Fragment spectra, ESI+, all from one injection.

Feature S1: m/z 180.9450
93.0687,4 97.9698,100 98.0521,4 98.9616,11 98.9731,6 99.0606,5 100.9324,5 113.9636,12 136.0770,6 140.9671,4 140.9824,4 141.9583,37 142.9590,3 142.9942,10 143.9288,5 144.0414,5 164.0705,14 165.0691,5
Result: Reads as inorganic or metal-containing ion. Elutes at 47 s.

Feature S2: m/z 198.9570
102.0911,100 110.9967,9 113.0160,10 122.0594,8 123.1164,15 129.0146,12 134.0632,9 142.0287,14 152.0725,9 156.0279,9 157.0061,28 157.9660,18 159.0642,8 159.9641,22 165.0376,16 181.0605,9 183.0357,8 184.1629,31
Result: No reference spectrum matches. No confident formula. Elutes at 48 s.

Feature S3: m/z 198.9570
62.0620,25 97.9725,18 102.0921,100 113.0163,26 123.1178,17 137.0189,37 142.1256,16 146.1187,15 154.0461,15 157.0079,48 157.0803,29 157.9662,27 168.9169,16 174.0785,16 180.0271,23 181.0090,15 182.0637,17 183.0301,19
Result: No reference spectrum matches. No confident formula. Elutes at 49 s.

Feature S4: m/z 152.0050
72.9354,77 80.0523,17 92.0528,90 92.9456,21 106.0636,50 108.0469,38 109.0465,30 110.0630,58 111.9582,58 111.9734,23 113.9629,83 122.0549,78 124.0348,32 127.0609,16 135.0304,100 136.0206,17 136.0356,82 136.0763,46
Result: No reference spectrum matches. No confident formula. Elutes at 50 s.

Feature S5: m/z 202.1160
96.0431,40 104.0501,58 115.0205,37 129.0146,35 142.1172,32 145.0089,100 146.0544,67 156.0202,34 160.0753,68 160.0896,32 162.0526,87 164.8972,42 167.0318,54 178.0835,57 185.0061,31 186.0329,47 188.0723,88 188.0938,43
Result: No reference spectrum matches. No confident formula. Neutral losses: C4H8 to 146.0544. Elutes at 50 s.

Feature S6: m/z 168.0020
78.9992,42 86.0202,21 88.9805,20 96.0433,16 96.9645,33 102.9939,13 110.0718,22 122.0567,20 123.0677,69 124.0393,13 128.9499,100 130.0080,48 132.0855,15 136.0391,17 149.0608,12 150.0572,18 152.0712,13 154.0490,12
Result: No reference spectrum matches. No confident formula. Elutes at 50 s.

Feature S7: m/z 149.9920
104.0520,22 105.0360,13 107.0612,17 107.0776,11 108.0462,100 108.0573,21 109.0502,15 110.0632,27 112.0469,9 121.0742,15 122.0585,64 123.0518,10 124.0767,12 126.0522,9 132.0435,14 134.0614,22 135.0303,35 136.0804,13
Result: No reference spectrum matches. No confident formula. Elutes at 50 s.

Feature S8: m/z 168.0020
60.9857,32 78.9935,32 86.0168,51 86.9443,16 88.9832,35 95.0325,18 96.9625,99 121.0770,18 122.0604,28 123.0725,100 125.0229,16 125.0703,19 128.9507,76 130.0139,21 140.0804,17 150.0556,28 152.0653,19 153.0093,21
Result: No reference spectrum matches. No confident formula. Elutes at 51 s.

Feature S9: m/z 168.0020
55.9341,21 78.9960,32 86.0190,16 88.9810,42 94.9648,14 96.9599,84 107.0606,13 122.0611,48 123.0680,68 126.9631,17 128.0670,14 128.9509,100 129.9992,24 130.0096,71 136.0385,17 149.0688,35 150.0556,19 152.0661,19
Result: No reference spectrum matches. No confident formula. Elutes at 52 s.

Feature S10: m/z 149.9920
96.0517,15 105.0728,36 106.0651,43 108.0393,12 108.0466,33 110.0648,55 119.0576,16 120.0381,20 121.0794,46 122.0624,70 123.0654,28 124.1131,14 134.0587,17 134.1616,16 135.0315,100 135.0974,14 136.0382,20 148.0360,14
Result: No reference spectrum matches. No confident formula. Elutes at 52 s.

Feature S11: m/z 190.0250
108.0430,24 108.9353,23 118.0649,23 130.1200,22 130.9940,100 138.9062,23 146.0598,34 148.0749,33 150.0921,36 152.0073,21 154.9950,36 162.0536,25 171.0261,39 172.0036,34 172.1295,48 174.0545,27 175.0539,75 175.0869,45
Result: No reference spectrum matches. No confident formula. Elutes at 53 s.

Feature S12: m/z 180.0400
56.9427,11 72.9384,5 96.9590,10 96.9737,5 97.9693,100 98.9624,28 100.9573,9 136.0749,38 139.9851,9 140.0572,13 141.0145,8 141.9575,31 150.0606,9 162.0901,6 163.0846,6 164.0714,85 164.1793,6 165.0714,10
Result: Reads as inorganic or metal-containing ion. A better scan would help confirm this. Elutes at 54 s.

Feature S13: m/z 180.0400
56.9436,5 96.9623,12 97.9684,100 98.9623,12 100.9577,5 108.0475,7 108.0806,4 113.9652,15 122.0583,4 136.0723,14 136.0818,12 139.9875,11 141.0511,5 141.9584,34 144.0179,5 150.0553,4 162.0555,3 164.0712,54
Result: Reads as inorganic or metal-containing ion. A better scan would help confirm this. Elutes at 54 s.

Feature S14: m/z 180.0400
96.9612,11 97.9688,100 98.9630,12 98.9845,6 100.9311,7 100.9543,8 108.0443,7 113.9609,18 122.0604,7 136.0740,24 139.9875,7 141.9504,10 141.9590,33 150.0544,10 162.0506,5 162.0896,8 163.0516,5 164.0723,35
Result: Reads as inorganic or metal-containing ion. A better scan would help confirm this. Elutes at 54 s.

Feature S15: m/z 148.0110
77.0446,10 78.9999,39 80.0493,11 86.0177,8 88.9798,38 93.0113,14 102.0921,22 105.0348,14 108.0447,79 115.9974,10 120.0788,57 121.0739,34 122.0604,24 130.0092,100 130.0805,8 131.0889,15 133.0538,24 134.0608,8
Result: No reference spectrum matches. No confident formula. Elutes at 55 s.

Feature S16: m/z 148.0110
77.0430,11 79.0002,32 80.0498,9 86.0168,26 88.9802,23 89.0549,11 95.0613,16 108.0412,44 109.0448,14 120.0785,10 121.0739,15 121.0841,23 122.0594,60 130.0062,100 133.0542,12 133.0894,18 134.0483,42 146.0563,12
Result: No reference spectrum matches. No confident formula. Elutes at 55 s.

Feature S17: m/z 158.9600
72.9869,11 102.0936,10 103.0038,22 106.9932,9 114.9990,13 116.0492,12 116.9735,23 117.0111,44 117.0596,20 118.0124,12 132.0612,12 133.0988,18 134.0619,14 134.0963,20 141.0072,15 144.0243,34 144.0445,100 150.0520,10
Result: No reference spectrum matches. No confident formula. Elutes at 56 s.

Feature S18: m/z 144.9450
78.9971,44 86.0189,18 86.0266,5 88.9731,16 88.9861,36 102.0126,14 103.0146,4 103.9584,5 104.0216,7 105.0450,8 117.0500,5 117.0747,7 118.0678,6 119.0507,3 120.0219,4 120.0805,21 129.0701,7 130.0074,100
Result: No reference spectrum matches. No confident formula. Elutes at 56 s.

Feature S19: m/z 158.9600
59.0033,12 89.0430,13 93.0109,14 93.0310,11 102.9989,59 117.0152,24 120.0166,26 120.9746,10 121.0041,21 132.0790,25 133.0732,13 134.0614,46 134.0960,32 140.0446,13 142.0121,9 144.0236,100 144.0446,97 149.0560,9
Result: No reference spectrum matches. No confident formula. Elutes at 56 s.

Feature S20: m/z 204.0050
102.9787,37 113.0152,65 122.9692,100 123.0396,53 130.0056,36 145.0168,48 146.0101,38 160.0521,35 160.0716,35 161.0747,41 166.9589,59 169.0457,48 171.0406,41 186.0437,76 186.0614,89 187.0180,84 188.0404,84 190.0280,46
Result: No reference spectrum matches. No confident formula. Neutral losses: C2H2O3 to 130.0056. Elutes at 58 s.

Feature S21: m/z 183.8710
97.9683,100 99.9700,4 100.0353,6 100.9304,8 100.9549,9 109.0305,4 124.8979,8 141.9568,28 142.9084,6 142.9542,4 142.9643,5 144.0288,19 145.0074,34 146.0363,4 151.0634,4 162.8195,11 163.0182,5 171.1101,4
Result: Reads as inorganic or metal-containing ion. A better scan would help confirm this. Elutes at 59 s.

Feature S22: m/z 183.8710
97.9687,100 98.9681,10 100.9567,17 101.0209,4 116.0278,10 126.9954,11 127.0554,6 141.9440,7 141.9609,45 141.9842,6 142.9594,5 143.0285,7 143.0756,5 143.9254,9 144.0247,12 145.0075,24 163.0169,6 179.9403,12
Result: Reads as inorganic or metal-containing ion. A better scan would help confirm this. Elutes at 59 s.

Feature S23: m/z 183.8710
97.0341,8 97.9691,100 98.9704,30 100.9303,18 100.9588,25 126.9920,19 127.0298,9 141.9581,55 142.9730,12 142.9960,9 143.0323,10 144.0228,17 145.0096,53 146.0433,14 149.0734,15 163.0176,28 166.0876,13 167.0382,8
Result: Reads as inorganic or metal-containing ion. A better scan would help confirm this. Elutes at 60 s.

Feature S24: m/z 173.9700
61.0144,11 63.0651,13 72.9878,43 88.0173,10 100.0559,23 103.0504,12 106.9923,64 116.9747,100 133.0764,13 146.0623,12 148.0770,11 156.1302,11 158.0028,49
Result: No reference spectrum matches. No confident formula. Elutes at 65 s.

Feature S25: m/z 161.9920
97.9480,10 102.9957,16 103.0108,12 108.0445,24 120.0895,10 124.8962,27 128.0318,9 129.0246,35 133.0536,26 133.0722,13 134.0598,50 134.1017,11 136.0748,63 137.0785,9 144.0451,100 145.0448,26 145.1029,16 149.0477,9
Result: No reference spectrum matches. No confident formula. Elutes at 66 s.

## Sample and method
Organism or sample type: Lecanicillium psalliotae
Mass spectrometer: Xevo TQ MS
Run details: medium: coffee; strain: H35
Study: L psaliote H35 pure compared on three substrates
